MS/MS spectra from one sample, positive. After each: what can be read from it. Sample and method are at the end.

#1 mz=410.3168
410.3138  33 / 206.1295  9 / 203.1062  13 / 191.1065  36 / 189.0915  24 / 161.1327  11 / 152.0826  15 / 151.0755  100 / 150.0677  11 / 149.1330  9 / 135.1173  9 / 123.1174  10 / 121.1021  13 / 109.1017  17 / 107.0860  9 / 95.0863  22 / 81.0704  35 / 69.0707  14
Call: Small ions: 161.1327 C12H17+, 149.1330 C11H17+, 135.1173 C10H15+, 123.1174 C9H15+, 109.1017 C8H13+, 107.0860 C8H11+, 95.0863 C7H11+, 81.0704 C6H9+. Retention time: 7.4 min.

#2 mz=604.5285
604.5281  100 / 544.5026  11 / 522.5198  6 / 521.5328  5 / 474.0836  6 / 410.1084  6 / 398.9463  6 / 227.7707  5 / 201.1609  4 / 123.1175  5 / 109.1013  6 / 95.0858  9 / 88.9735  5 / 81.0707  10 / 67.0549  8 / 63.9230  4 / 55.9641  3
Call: The ion is C38H70NO4+. A better scan would help confirm this. Retention time: 8.5 min.

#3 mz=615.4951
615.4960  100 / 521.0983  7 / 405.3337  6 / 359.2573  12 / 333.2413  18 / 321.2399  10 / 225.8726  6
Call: Ion formula probably C37H68NaO5+. Retention time: 8.3 min.
Peak formulas, by exact mass: m/z 615.4960 precursor; m/z 405.3337 C24H46NaO3+; m/z 359.2573 C21H36NaO3+; m/z 333.2413 C19H34NaO3+; m/z 321.2399 C18H34NaO3+

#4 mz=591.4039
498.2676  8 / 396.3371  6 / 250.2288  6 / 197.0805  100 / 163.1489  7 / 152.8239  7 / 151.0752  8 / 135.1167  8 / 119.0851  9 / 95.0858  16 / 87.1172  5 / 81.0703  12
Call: Candidate ion formulas, none certain: C38H55O5+, score 0.78. If C38H55O5+: fragment formulas: 197.0805 C10H13O4+, 163.1489 C12H19+, 151.0752 C9H11O2+, 135.1167 C10H15+, 119.0851 C9H11+, 95.0858 C7H11+, 87.1172 C6H15+, 81.0703 C6H9+. Retention time: 7.5 min.

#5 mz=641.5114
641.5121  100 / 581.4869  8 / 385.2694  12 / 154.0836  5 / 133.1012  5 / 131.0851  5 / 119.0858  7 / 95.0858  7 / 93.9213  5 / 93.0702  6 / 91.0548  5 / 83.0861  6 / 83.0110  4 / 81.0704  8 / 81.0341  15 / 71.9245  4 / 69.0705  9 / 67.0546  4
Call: Small ions: 133.1012 C10H13+, 131.0851 C10H11+, 119.0858 C9H11+, 95.0858 C7H11+, 93.0702 C7H9+, 91.0548 C7H7+, 83.0861 C6H11+, 81.0704 C6H9+, 81.0341 C5H5O+, 69.0705 C5H9+, 67.0546 C5H7+. Commonly read as 91.0548 (benzyl or tropylium), though other structures fit. Retention time: 8.9 min.

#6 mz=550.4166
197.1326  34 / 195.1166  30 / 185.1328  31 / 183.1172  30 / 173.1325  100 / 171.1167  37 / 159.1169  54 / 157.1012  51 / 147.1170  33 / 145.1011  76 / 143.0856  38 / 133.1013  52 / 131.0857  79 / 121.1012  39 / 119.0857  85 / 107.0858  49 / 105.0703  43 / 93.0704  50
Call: Small ions: 173.1325 C13H17+, 171.1167 C13H15+, 159.1169 C12H15+, 157.1012 C12H13+, 147.1170 C11H15+, 145.1011 C11H13+, 143.0856 C11H11+, 133.1013 C10H13+, 131.0857 C10H11+, 121.1012 C9H13+, 119.0857 C9H11+, 107.0858 C8H11+, 105.0703 C8H9+, 93.0704 C7H9+. Retention time: 7.8 min.

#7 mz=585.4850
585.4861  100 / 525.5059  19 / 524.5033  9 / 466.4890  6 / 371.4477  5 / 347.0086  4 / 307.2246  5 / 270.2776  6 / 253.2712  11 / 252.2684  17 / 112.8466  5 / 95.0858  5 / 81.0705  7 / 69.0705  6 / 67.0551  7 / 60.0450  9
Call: Small ions: 95.0858 C7H11+, 81.0705 C6H9+, 69.0705 C5H9+, 60.0450 C2H6NO+. Retention time: 8.3 min.

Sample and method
Organism: Homo sapiens
Instrument: Q Exactive
Study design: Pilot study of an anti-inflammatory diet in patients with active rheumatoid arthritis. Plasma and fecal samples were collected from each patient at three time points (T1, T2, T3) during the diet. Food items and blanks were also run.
Sample: treatment: anti-inflammatory diet; clinical group: rheumatoid arthritis; extract: methanol-water (1:1); method: C18 reverse phase, ESI positive, Q Exactive; time: visit T1; material: feces
Study: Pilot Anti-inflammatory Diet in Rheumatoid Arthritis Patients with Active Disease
Tags: rheumatoid arthritis, diet
Repository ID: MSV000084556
